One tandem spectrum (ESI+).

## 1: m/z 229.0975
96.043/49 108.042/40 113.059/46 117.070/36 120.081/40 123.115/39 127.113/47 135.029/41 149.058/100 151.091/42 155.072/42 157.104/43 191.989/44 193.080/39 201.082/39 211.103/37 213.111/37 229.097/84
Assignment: Small ions: 120.081 C8H10N+, 117.070 C9H9+. Formula: undetermined. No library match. RT = 0.8 min

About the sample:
Organism or sample type: Homo sapiens
Acquired on: maXis
Preparation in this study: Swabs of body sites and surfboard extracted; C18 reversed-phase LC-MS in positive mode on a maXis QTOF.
Sample: material: skin swab: Mouth; method: C18 reversed phase, positive mode, maXis
Project: Surferbiome Ireland
MassIVE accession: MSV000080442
